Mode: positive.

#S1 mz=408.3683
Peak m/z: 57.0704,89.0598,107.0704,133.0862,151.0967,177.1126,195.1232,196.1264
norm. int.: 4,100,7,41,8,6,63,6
ion: C4H9+,-,C4H11O3+,-,C6H15O4+,-,C8H19O5+,-
What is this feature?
[M+NH4]+ of C22H46O5; a weak lead is 2-[2-[2-(2-tetradecoxyethoxy)ethoxy]ethoxy]ethanol, CCCCCCCCCCCCCCOCCOCCOCCOCCO or something close to it. Retention 6.6 min.
Chance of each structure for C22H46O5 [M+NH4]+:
2-[2-[2-(2-tetradecoxyethoxy)ethoxy]ethoxy]ethanol, CCCCCCCCCCCCCCOCCOCCOCCOCCO 64%
other 36%

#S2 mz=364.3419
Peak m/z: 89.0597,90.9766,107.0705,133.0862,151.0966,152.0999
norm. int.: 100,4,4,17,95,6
ion: -,-,C4H11O3+,-,C6H15O4+,-
Which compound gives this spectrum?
[M+NH4]+ of C20H42O4; a weak lead is 2-[2-(2-tetradecoxyethoxy)ethoxy]ethanol, CCCCCCCCCCCCCCOCCOCCOCCO or something close to it. Class: Organooxygen compounds. Retention 6.6 min.
Chance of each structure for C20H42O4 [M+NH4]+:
2-[2-(2-tetradecoxyethoxy)ethoxy]ethanol, CCCCCCCCCCCCCCOCCOCCOCCO 52%
2-[2-(2-tetradecan-2-yloxyethoxy)ethoxy]ethanol, CCCCCCCCCCCCC(C)OCCOCCOCCO 5%
other 43%

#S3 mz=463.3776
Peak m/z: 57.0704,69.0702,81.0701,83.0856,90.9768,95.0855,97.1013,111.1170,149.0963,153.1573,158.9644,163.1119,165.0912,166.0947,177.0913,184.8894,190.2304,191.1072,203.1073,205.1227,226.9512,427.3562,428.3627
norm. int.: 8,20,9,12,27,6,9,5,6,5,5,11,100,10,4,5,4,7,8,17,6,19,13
ion: C4H9+,C5H9+,C6H9+,C6H11+,-,C7H11+,C7H13+,C8H15+,C10H13O+,-,-,C11H15O+,C10H13O2+,-,C11H13O2+,-,-,C12H15O2+,C13H15O2+,C13H17O2+,-,C29H47O2+ loss of 2 H2O,-
Best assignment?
[M+H]+ of C29H50O4; a weak lead is Cc1c(C)c2c(c(C)c1O)CCC(C)(CCCC(C)CCCC(C)(O)CCCC(C)(C)O)O2 or something close to it. Retention 6.8 min.
Chance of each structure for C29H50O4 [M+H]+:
Cc1c(C)c2c(c(C)c1O)CCC(C)(CCCC(C)CCCC(C)(O)CCCC(C)(C)O)O2 39%
Cc1c(C)c2c(c(C)c1O)CCC(C)(CCCC(C)CC(O)CC(C)CCCC(C)(C)O)O2 6%
other 55%

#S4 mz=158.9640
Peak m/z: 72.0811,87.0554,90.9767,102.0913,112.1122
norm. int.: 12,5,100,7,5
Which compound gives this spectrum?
No confident formula. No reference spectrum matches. Retention 6.9 min.

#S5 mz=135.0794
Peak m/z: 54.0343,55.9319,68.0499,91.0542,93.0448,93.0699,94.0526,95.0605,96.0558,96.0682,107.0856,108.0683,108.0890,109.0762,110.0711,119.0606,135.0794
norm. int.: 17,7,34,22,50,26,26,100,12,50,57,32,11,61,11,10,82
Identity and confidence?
Losses from the precursor: HCN to 108.0683, CO to 107.0856, C2H2O to 93.0699. Fragments with one fitting formula: 119.0606 C7H7N2+, 107.0856 C8H11+, 96.0558 C4H6N3+, 95.0605 C5H7N2+, 93.0699 C7H9+, 93.0448 C5H5N2+, 91.0542 C7H7+, 68.0499 C4H6N+. No confident formula. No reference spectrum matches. Retention 6.8 min.

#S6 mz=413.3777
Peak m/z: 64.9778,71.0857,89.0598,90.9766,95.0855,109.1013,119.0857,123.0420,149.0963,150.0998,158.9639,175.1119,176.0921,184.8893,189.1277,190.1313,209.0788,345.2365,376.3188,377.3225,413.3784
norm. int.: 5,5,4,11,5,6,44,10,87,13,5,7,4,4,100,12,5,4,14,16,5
ion: -,C5H11+,-,-,C7H11+,C8H13+,C9H11+,-,C10H13O+,-,-,C12H15O+,-,-,C13H17O+,-,-,-,-,-,C29H49O+ precursor
Annotation?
Ion C29H49O+, likely [M+H]+ of C29H48O; structure open. Retention 6.6 min.
Chance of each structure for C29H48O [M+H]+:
2,5,7,8-tetramethyl-2-(4,8,12-trimethyltridecyl)chromene, Cc1cc(C)c2c(c1C)OC(C)(CCCC(C)CCCC(C)CCCC(C)C)C=C2 (in silico) 12%
C=Cc1cc(C)c2c(c1)CCC(C)(CCCC(C)CCCC(C)CCCC(C)C)O2 3%
other 85%

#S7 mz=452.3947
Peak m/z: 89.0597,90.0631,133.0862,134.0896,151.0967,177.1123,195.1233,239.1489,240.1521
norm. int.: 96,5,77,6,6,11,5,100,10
ion: -,-,-,-,C6H15O4+,-,C8H19O5+,C10H23O6+,-
Annotation?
[M+NH4]+ of C24H50O6; probably CCCCCCCCCCCCCCOCCOCCOCCOCCOCCO or a near isomer. Class: Organooxygen compounds. Retention 6.6 min.
Chance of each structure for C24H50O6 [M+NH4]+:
CCCCCCCCCCCCCCOCCOCCOCCOCCOCCO 75%
other 25%

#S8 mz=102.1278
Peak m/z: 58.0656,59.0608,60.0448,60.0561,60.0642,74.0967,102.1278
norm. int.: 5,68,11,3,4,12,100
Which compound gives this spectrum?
Ion formula C6H16N+; adduct and structure open. Retention 6.7 min.

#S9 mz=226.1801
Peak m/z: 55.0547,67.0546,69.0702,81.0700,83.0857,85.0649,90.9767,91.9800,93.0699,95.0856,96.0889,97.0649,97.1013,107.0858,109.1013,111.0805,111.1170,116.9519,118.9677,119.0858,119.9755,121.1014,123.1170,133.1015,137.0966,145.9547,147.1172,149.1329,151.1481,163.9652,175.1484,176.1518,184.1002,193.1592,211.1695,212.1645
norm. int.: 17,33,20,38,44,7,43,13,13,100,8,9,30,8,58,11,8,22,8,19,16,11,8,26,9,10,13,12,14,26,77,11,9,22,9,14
ion: C4H7+,C5H7+,C5H9+,C6H9+,C6H11+,C5H9O+,-,-,C7H9+,C7H11+,-,C6H9O+,C7H13+,C8H11+,C8H13+,C7H11O+,C8H15+,-,-,C9H11+,-,C9H13+,C9H15+,C10H13+ loss of C3H11NO2,C9H13O+ loss of C4H11NO,-,C11H15+ loss of C2H9NO2,C11H17+ loss of C2H7NO2,C11H19+ loss of C2H5NO2,-,-,-,-,-,-,C12H22NO2+ loss of CH2
Identity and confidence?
Ion formula probably C13H24NO2+. Retention 6.8 min.

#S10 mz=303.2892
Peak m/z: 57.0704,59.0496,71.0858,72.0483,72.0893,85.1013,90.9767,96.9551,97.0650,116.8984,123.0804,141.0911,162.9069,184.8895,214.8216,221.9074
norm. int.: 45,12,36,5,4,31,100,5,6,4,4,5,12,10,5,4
ion: C4H9+,C3H7O+,C5H11+,-,-,C6H13+,-,-,C6H9O+,-,-,-,-,-,-,-
What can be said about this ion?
Ion formula C18H39O3+; adduct and structure open. Retention 6.8 min.

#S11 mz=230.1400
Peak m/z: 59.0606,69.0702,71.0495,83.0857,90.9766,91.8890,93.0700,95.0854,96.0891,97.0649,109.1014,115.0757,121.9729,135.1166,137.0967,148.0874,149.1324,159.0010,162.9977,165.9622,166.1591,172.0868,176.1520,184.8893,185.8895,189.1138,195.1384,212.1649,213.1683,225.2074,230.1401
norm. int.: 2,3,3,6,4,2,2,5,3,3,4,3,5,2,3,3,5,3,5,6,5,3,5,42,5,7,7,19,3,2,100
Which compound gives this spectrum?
Ion formula probably C12H16N5+. The call may need more than this one scan. Retention 6.8 min.

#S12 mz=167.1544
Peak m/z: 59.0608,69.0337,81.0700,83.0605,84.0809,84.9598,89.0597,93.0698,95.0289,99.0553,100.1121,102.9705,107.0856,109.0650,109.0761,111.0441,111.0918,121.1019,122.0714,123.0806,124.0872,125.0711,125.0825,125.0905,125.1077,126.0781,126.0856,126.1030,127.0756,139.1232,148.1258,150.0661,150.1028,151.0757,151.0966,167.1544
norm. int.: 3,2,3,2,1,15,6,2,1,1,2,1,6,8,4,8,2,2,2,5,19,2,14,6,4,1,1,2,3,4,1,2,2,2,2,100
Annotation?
Ion formula probably C10H19N2+. The call may need more than this one scan. Retention 6.7 min.

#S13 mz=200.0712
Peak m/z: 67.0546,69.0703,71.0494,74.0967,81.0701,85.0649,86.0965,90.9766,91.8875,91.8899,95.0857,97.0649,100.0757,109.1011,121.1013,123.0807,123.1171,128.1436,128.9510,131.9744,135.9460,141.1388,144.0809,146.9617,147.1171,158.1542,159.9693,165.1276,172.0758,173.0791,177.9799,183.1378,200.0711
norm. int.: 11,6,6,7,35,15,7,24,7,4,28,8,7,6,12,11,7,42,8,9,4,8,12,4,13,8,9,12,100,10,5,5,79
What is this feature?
Ion formula probably C12H10NO2+. The call may need more than this one scan. Retention 6.6 min.

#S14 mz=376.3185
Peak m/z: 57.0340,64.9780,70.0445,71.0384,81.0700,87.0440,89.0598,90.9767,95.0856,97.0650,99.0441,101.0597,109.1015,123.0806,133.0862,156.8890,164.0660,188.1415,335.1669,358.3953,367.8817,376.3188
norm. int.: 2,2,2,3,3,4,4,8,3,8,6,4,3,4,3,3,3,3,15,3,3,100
ion: C3H5O+,-,-,-,C6H9+,C4H7O2+,-,-,C7H11+,C6H9O+,C5H7O2+,C5H9O2+,C8H13+,C8H11O+,-,-,-,C11H19NNa+,-,-,-,C22H43NNaO2+ precursor
Identity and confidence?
Ion formula probably C22H43NNaO2+. This ion alone may not settle the call. Retention 6.7 min.

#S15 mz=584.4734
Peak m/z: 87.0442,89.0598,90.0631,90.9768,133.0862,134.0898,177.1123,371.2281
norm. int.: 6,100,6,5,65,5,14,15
ion: C4H7O2+,C4H9O2+,-,-,C6H13O3+,-,C8H17O4+,C16H35O9+
Identity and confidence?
[M+NH4]+ of C30H62O9; a weak lead is CCCCCCCCCCCCCCOCCOCCOCCOCCOCCOCCOCCOCCO or something close to it. Retention 6.6 min.
Chance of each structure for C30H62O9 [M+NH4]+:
CCCCCCCCCCCCCCOCCOCCOCCOCCOCCOCCOCCOCCO 58%
other 42%

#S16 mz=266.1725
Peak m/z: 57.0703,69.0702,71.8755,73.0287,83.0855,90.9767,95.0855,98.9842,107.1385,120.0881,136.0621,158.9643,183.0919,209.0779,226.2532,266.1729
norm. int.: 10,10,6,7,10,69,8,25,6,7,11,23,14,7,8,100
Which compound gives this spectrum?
Ion formula C13H25NNaO3+; adduct and structure open. This ion alone may not settle the call. Retention 6.6 min.
